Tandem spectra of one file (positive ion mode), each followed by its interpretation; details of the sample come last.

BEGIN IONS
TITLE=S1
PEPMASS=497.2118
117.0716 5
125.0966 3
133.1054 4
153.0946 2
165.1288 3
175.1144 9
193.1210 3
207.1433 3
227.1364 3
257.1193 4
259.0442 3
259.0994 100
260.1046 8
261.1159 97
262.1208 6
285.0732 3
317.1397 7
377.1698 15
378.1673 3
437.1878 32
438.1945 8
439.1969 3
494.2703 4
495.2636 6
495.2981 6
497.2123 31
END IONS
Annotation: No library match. Candidate ion formulas, none certain: C27H33N2O5S+ (score 0.09, explains 89%). Losses from the precursor: C2H4O2 to 437.1878. Observed at 288 s.

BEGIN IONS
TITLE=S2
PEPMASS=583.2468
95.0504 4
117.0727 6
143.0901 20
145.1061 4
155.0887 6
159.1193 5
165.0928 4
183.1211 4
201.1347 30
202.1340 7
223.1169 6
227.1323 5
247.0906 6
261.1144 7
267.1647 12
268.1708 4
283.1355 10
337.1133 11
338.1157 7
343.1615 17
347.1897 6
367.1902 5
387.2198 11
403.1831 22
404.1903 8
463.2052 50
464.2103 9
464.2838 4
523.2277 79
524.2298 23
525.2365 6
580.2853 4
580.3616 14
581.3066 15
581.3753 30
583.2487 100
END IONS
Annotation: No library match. No formula scored well. Losses from the precursor: C2H4O2 to 523.2277, C6H12O6 to 403.1831. Observed at 302 s.

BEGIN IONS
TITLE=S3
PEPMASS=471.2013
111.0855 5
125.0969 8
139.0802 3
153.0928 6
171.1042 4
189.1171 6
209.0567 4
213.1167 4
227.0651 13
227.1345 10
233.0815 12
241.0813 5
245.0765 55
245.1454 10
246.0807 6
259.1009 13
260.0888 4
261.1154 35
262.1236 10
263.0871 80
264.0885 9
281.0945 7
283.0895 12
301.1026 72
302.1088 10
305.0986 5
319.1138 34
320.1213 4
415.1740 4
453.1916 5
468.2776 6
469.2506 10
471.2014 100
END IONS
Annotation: C24H32NaO8+; most likely C24H32O8 as [M+Na]+. No structure assigned. This scan alone may not settle the call. Observed at 293 s.
Annotated peaks: 125.0969 C8H13O+ | 153.0928 C9H13O2+ | 209.0567 C12H10NaO2+ | 241.0813 C13H14NaO3+ | 245.0765 C12H14NaO4+ | 261.1154 C15H17O4+ | 263.0871 C12H16NaO5+ | 301.1026 C15H18NaO5+ | 305.0986 C14H18NaO6+ | 319.1138 C15H20NaO6+ | 453.1916 C24H30NaO7+ | 471.2014 C24H32NaO8+ (precursor)

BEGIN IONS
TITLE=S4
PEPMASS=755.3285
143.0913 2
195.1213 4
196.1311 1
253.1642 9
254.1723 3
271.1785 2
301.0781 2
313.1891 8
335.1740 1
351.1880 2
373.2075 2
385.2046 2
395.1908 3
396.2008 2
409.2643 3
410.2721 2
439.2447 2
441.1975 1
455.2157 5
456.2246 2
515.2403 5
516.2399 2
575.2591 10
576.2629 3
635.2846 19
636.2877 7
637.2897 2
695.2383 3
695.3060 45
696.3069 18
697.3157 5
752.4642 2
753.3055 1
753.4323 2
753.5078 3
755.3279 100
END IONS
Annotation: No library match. No formula scored well. Losses from the precursor: C2H4O2 to 695.3060, C6H12O6 to 575.2591. Observed at 330 s.

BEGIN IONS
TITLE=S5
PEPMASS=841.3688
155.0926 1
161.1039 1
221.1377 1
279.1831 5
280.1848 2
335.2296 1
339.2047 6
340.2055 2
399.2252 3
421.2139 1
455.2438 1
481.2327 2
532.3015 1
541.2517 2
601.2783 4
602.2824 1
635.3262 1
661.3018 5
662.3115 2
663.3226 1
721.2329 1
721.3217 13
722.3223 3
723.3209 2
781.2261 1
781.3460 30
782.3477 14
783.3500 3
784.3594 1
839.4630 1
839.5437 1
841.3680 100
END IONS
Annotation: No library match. No formula scored well. Losses from the precursor: C2H4O2 to 781.3460, C6H12O6 to 661.3018. Observed at 343 s.

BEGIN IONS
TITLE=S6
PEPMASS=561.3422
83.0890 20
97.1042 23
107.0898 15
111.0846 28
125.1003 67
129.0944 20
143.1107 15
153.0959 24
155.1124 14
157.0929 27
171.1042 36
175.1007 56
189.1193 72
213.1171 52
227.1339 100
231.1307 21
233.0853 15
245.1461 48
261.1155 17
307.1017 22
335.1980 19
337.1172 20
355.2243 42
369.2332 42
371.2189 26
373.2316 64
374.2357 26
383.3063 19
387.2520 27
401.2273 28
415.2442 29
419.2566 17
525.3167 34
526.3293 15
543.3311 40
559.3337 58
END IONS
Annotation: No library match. No formula scored well. Losses from the precursor: H2O to 543.3311, 2 H2O to 525.3167. Observed at 333 s.

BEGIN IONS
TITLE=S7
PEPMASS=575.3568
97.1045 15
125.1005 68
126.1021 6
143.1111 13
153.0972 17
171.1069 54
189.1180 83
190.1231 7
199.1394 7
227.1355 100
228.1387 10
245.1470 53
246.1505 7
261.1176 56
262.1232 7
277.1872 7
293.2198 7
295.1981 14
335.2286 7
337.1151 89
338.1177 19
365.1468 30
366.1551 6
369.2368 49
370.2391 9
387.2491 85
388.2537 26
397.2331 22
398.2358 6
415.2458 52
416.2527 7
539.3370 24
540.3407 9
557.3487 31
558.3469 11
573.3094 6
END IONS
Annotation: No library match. No formula scored well. Losses from the precursor: H2O to 557.3487, 2 H2O to 539.3370. Observed at 343 s.

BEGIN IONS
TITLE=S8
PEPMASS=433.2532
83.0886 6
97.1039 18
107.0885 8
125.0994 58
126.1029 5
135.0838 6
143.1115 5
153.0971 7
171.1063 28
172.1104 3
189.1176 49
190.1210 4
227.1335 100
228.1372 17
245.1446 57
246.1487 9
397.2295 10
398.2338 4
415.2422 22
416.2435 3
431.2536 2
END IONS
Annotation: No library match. No formula scored well. Losses from the precursor: H2O to 415.2422, 2 H2O to 397.2295. Observed at 294 s.

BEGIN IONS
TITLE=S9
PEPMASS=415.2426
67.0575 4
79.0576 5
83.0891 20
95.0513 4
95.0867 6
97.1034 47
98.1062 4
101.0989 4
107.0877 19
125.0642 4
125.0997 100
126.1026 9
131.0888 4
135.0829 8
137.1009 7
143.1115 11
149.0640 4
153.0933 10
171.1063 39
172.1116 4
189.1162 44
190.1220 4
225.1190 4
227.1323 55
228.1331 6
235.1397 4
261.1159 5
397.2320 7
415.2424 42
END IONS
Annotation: Tentative composition C23H36NaO5+. Another ion of the same compound would help confirm this. Some main peaks are unassigned, so the spectrum may be mixed. Observed at 294 s.

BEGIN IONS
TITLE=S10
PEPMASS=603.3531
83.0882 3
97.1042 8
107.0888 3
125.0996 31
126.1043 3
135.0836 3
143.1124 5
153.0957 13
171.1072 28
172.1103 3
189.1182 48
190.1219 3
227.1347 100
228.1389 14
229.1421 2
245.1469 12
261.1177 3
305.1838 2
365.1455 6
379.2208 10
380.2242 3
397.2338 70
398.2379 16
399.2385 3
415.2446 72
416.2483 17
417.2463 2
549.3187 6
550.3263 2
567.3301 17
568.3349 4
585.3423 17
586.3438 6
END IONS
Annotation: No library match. No formula scored well. Losses from the precursor: H2O to 585.3423, 2 H2O to 567.3301. Observed at 349 s.

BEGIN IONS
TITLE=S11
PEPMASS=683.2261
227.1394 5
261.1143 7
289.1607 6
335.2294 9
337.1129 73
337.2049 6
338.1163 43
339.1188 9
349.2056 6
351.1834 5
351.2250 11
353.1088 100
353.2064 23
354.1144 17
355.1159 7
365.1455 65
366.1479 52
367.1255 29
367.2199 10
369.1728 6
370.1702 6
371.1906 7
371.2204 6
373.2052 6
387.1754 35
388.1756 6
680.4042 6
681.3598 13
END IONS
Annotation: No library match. Candidate ion formulas, none certain: C25H39N4O18+ (score 0.09, explains 93%). Observed at 316 s.

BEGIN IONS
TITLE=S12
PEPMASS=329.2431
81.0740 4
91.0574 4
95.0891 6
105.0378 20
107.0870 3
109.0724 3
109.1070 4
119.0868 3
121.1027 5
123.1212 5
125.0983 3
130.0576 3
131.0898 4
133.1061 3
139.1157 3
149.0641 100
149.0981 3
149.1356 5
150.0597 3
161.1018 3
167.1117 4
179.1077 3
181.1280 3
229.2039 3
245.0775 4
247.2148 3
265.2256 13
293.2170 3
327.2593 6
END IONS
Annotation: Tentative composition C17H33N2O4+. This scan alone may not settle the call. Some main peaks are unassigned, so the spectrum may be mixed. Observed at 333 s.

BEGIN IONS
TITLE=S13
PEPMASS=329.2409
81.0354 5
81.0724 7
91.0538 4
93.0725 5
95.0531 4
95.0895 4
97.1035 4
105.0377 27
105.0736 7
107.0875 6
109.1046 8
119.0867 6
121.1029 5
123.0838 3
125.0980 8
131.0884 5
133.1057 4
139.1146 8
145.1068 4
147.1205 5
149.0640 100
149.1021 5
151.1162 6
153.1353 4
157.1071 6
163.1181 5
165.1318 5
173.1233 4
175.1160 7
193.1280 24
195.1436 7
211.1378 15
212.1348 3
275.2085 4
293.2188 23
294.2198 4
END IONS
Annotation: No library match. No formula scored well. Losses from the precursor: 2 H2O to 293.2188. By mass alone: 125.0980 C8H13O+, 107.0875 C8H11+. Observed at 299 s.

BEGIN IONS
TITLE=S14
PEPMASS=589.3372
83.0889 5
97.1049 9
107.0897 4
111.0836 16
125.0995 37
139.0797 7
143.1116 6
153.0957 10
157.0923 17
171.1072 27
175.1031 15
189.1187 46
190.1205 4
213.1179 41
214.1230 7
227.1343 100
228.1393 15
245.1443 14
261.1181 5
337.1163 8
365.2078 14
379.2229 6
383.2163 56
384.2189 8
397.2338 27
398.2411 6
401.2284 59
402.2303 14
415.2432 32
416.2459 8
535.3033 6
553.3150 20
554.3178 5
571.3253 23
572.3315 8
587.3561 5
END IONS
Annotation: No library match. No formula scored well. Losses from the precursor: H2O to 571.3253, 2 H2O to 553.3150. Observed at 338 s.

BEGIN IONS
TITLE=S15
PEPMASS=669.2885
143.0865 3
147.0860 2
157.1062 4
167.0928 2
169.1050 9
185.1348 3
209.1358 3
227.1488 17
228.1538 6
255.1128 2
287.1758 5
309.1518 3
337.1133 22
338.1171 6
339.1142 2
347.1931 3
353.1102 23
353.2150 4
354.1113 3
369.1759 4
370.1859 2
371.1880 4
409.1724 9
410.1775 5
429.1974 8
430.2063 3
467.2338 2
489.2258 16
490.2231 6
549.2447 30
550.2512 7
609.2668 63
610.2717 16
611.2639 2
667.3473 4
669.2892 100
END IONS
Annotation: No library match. No formula scored well. Losses from the precursor: C2H4O2 to 609.2668, C6H12O6 to 489.2258. Observed at 319 s.

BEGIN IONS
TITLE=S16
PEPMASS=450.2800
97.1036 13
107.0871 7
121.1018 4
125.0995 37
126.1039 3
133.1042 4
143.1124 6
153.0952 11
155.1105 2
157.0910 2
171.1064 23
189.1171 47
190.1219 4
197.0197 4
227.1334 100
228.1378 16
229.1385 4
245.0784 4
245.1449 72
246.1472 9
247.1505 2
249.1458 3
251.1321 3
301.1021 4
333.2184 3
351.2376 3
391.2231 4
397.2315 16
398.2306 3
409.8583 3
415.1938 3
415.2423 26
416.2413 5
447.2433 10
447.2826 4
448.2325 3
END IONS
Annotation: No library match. No formula scored well. Losses from the precursor: H2O + NH3 to 415.2423. By mass alone: 107.0871 C8H11+. Observed at 294 s.

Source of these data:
Organism: Homo sapiens
Mass spectrometer: maXis
Preparation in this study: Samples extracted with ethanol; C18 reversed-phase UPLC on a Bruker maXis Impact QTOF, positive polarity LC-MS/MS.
Material: skin swab
Method: C18 RP-UPLC maXis Impact positive mode
Clinical group: healthy late preterm infant
Keywords: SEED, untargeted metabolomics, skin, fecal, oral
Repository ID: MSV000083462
